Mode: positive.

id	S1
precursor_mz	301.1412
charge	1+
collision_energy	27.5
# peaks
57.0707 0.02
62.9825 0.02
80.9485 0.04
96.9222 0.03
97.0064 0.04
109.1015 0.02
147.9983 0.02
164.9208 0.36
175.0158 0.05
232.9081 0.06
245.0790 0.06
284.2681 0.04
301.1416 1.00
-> Tentative composition C16H22NaO4+. This scan alone may not settle the call. Observed at 1192 s.

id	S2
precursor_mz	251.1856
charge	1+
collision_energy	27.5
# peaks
57.0344 0.07 = C3H5O+ (loss of C9H22O4)
57.0708 0.04 = C4H9+ (loss of C8H18O5)
59.0500 0.78 = C3H7O+ (loss of C9H20O4)
89.0603 0.13 = C4H9O2+ (loss of C8H18O3)
95.0497 0.06 = C6H7O+ (loss of C6H20O4)
98.9847 1.00
101.0967 0.23 = C6H13O+ (loss of C6H14O4)
117.0914 0.15 = C6H13O2+ (loss of C6H14O3)
133.0864 0.04 = C6H13O3+ (loss of C6H14O2)
149.0236 0.09
153.0701 0.08
159.0420 0.25
174.9925 0.06
191.1048 0.05
233.0367 0.07
-> Likely formula C12H26O5 ([M+H]+, ion C12H27O5+). Class: Organooxygen compounds. The spectrum may be mixed. Observed at 1193 s.
Ranked candidates for C12H26O5 [M+H]+: 0.31 Tetrapropylene glycol, CC(O)COC(C)COC(C)COC(C)CO; 0.06 1-[2-[2-(2-hydroxypropoxy)propoxy]propoxy]propan-2-ol, CC(O)COCC(C)OCC(C)OCC(C)O; 0.05 3-[3-[3-(3-hydroxypropoxy)propoxy]propoxy]propan-1-ol, OCCCOCCCOCCCOCCCO; 0.03 CC(O)COC(C)COCC(C)OCC(C)O; 0.55 none of these

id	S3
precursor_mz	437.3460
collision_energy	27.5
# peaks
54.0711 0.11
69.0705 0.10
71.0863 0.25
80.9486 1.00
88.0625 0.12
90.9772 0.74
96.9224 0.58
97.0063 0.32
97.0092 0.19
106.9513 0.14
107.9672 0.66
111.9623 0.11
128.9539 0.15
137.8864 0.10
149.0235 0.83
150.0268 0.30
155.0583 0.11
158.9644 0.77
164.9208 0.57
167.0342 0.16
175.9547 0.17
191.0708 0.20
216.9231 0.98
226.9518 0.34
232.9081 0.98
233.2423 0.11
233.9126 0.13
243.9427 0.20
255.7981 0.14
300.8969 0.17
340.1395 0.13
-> Composition C26H46NO4+; not identified further. The selected precursor is its M+1 isotope peak. Observed at 1191 s.

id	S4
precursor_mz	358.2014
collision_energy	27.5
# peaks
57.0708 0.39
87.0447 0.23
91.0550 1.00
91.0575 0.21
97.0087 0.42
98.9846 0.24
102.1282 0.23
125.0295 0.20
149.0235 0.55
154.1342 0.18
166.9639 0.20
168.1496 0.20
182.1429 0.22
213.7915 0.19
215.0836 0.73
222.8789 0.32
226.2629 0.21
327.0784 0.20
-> Tentative composition C21H28NO4+. Observed at 1193 s.

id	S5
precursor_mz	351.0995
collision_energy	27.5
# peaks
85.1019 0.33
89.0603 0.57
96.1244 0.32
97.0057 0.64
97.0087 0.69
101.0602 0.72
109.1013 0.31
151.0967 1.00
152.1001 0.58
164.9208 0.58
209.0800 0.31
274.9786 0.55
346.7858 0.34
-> Composition C19H20KO4+; not identified further. This ion alone may not settle the call. The spectrum may be mixed. Observed at 1188 s.

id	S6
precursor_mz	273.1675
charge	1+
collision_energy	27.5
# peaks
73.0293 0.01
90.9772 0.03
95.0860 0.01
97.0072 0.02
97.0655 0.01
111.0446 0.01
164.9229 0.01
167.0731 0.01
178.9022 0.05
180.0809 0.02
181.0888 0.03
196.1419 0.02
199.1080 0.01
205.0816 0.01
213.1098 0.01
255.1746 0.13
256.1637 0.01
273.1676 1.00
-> Composition C12H26NaO5+; not identified further. This ion alone may not settle the call. Observed at 1192 s.

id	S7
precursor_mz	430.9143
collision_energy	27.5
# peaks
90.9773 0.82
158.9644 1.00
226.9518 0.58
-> Probably not a sample metabolite as such: salt cluster ion, C6H6O12Na7+. Observed at 1192 s.

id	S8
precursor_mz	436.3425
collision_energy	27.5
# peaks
57.0707 0.23 = C4H9+
71.0863 0.37 = C5H11+
74.0971 0.12
80.9483 0.05
96.9224 0.21
97.0053 0.05
97.0086 0.14
106.9511 0.06
113.1328 0.05 = C8H17+
128.9539 0.04
149.0236 1.00 = C8H5O3+
164.9206 0.20
167.0342 0.37 = C8H7O4+
191.0703 0.20 = C11H11O3+
209.0813 0.21 = C11H13O4+
232.8973 0.06
232.9077 0.37
300.8954 0.10
-> Tentatively Diisononyl phthalate, CC(C)CCCCCCOC(=O)c1ccccc1C(=O)OCCCCCCC(C)C or a related isomer (C26H42O4, [M+NH4]+). Class: Benzene and substituted derivatives. Observed at 1189 s.
Ranked candidates for C26H42O4 [M+NH4]+: 0.26 Diisononyl phthalate, CC(C)CCCCCCOC(=O)c1ccccc1C(=O)OCCCCCCC(C)C; 0.03 3-O-pentadecyl 1-O-propyl benzene-1,3-dicarboxylate, CCCCCCCCCCCCCCCOC(=O)c1cccc(C(=O)OCCC)c1; 0.03 Dinonyl phthalate, CCCCCCCCCOC(=O)c1ccccc1C(=O)OCCCCCCCCC; 0.03 Octyl decyl phthalate, CCCCCCCCCCOC(=O)c1ccccc1C(=O)OCCCCCCCC; 0.65 none of these

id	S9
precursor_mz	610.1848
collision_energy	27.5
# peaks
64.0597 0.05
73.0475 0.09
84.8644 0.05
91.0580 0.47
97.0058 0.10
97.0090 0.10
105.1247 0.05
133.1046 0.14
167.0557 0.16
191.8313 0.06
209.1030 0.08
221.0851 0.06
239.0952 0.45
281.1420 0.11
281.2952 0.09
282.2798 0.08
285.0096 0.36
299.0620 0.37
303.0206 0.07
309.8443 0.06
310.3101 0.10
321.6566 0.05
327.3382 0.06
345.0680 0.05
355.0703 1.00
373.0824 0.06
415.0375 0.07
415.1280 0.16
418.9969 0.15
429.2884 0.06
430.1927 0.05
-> Likely siloxane background ion. Observed at 1186 s.

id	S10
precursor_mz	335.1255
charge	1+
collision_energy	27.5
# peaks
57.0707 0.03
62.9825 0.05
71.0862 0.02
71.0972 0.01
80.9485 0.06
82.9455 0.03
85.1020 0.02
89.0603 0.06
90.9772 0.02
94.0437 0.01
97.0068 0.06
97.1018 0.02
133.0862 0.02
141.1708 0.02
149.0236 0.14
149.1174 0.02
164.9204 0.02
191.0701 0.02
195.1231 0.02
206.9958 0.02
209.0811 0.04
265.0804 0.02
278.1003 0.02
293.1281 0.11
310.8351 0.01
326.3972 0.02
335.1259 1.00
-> Composition C19H20NaO4+; not identified further. This ion alone may not settle the call. Observed at 1187 s.

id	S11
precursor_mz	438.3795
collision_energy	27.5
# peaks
57.0707 0.05 = C4H9+
65.9355 0.05
65.9371 0.37
69.0707 0.04 = C5H9+
71.0864 0.06 = C5H11+
80.9485 0.14
89.0603 0.93
90.9772 0.09
97.0056 0.06
97.0088 0.08
107.0708 0.06 = C4H11O3+
107.9672 0.05
133.0862 1.00
149.1176 0.08 = C7H17O3+
151.0968 0.10 = C6H15O4+
158.9644 0.07
177.1126 0.14
195.1228 0.07 = C8H19O5+
216.9234 0.04
239.1493 0.61 = C10H23O6+ (loss of C13H29N)
-> Likely formula C23H48O6 ([M+NH4]+, ion C23H52NO6+). Class: Organooxygen compounds. Observed at 1193 s.
Ranked candidates for C23H48O6 [M+NH4]+: 0.30 2-[2-[2-[2-(2-tridecoxyethoxy)ethoxy]ethoxy]ethoxy]ethanol, CCCCCCCCCCCCCOCCOCCOCCOCCOCCO; 0.07 CCCCCCCCCCCC(C)OCCOCCOCCOCCOCCO (in silico); 0.63 none of these

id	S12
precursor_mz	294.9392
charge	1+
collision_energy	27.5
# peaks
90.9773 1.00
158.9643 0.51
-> Likely inorganic or metal-containing ion. Observed at 1187 s.

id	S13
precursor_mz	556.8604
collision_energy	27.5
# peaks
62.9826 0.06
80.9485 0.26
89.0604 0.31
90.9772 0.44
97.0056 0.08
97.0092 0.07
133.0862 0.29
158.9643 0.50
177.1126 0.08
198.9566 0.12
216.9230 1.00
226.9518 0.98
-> Likely inorganic or metal-containing ion. Observed at 1190 s.

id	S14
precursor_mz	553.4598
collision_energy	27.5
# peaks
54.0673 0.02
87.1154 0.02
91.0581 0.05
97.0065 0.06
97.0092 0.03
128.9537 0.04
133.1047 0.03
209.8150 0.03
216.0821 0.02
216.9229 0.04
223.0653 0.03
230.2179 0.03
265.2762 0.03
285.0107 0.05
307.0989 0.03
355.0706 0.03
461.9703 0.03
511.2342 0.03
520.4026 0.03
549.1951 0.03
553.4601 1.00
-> Composition C35H62NaO3+; not identified further. This ion alone may not settle the call. Observed at 1191 s.

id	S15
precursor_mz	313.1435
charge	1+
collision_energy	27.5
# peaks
91.0549 1.00 = C7H7+
149.0236 0.33 = C8H5O3+ (loss of C11H16O)
159.0208 0.09
191.0706 0.04 = C11H11O3+ (loss of C8H10O)
209.0811 0.06 = C11H13O4+ (loss of C8H8)
215.0834 0.08
-> [M+H]+ of C19H20O4; probably Benzyl butyl phthalate, CCCCOC(=O)c1ccccc1C(=O)OCc1ccccc1 or a near isomer. Class: Benzene and substituted derivatives. Observed at 1192 s.
Ranked candidates for C19H20O4 [M+H]+: 0.83 Benzyl butyl phthalate, CCCCOC(=O)c1ccccc1C(=O)OCc1ccccc1; 0.17 none of these

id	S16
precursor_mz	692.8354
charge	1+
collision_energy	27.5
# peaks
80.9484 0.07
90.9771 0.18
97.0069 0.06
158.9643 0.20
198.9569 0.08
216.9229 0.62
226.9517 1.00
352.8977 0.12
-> Likely inorganic or metal-containing ion. Observed at 1188 s.

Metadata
Species: Homo sapiens
Mass spectrometer: Thermo Q Exactive Orbitrap
Sample metadata: extract: ACN phase; material: Adipocyte spheroids; strain: TERT-hWA; time: day 0; treatment: adipogenic differentiation cocktail; method: ACN phase; reversed phase C18; positive mode
Title: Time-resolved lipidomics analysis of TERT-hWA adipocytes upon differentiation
